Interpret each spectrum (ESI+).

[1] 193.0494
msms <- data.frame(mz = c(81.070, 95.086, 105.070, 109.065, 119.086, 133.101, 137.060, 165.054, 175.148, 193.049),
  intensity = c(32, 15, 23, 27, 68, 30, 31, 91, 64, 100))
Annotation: Neutral losses: CO to 165.054. Main product ions: 165.054 C9H9O3+, 137.060 C8H9O2+, 109.065 C7H9O+. Ion formula C10H9O4+; adduct and structure open. Possibly formed in the source. Retention 180 s.

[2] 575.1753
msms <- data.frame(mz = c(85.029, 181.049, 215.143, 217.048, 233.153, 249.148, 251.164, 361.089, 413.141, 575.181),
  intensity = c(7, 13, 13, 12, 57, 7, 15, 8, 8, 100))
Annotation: Small ions: 85.029 C4H5O2+. No confident formula. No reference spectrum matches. Retention 181 s.

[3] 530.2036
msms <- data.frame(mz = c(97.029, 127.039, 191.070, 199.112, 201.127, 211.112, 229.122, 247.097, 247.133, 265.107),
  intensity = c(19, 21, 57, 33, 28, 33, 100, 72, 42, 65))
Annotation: Best ion formula, uncertain: C24H36NO10S+. This scan alone may not settle the call. Confidence 0.83. Retention 181 s.

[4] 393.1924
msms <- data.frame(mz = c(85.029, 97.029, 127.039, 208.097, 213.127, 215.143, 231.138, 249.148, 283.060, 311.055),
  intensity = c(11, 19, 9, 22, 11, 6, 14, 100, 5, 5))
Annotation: Assigned ions: 249.148 C15H21O3+, 231.138 C15H19O2+, 97.029 C5H5O2+, 85.029 C4H5O2+. Best ion formula, uncertain: C21H29O7+. Confidence 0.66. Retention 181 s.
Chance of each structure for C21H30O8 [M+H-H2O]+: Pteroside D, Cc1cc2c(c(C)c1CCOC1OC(CO)C(O)C(O)C1O)C(=O)C(C)(C)C2O: 6% | Pteroside A, Cc1cc2c(c(C)c1CCOC1OC(CO)C(O)C(O)C1O)C(=O)C(C)(CO)C2: 4% | Onitin 2'-O-glucoside, Cc1c(O)c2c(c(C)c1CCOC1OC(CO)C(O)C(O)C1O)C(=O)C(C)(C)C2: 3% | none of these: 87%

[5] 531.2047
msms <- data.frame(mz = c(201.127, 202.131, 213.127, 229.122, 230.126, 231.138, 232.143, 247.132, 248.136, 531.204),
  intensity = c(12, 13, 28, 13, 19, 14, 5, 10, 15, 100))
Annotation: Ion C22H36NaO13+, likely [M+Na]+ of C22H36O13; structure open. This scan alone may not settle the call. Confidence 0.82. Retention 188 s.

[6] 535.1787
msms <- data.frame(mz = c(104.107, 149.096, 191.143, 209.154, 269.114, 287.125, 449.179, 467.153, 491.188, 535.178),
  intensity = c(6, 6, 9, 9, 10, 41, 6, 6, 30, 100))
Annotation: Neutral losses: C3H2O3 to 449.179. Peaks explained: 491.188 C23H32NaO10+, 287.125 C15H20NaO4+. Ion C24H32NaO12+, likely [M+Na]+ of C24H32O12; structure open. Confidence 0.87. Retention 189 s.

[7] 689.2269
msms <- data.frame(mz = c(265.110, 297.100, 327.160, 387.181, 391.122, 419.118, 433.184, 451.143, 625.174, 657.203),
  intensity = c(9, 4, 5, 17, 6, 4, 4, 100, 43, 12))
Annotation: Neutral losses: CH4O to 657.203. Ranked ion formulas (unconfirmed): C24H42N4O17P+ 0.08. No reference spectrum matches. Retention 189 s.

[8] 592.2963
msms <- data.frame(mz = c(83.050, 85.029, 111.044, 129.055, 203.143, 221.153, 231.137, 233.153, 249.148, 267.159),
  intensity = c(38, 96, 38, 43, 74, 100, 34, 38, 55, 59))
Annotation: Fragments: 267.159 C15H23O4+, 249.148 C15H21O3+, 221.153 C14H21O2+, 203.143 C14H19O+, 129.055 C6H9O3+, 85.029 C4H5O2+. Ion C27H46NO13+, likely [M+NH4]+ of C27H42O13; structure open. Confidence 0.76. Retention 192 s.

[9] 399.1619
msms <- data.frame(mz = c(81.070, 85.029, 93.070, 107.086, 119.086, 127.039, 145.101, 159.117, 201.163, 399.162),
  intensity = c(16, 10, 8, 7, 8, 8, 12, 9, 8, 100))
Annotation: Small ions: 145.101 C11H13+, 85.029 C4H5O2+, 81.070 C6H9+. Ranked ion formulas (unconfirmed): C17H28NaO9+ 0.24. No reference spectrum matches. Retention 192 s.

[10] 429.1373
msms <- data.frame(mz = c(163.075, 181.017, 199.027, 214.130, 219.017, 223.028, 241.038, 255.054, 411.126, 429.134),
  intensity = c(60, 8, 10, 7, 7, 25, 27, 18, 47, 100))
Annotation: Best ion formula, uncertain: C17H26NaO11+. This scan alone may not settle the call. Retention 194 s.

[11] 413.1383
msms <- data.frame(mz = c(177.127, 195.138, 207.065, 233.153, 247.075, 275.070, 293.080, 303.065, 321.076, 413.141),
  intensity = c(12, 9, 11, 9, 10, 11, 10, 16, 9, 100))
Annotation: Reads as metal adduct ion. Confidence 0.57. Retention 197 s.

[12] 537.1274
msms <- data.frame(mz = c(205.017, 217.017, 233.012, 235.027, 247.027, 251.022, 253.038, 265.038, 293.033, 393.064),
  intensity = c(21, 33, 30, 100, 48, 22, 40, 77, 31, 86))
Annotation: Ranked ion formulas (unconfirmed): C21H29O14S+ 0.30. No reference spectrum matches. Retention 197 s.

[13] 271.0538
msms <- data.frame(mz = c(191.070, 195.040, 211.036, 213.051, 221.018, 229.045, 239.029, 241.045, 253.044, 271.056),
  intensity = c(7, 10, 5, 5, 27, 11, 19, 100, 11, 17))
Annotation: Reads as metal adduct ion. Confidence 0.52. Retention 199 s.

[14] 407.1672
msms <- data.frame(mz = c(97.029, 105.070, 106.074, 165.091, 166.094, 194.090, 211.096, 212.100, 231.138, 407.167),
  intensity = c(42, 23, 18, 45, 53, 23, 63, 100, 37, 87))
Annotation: Ion formula C19H28NaO8+; adduct and structure open. This ion alone may not settle the call. Confidence 0.95. Retention 200 s.

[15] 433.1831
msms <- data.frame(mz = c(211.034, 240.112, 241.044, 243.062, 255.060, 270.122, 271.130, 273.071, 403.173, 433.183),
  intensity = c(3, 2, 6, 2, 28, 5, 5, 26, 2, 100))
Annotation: Best ion formula, uncertain: C21H30NaO8+. This ion alone may not settle the call. Retention 201 s.

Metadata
Sample origin: Stachytarpheta cayennensis
Mass spectrometer: Q Exactive
Preparation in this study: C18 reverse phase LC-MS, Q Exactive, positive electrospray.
Sample: material: plant; method: C18 reverse phase, positive mode, Q Exactive; latitude and longitude as deposited: 21.59 N, 157.96 W; extract: methanol-water (4:1)
Dataset: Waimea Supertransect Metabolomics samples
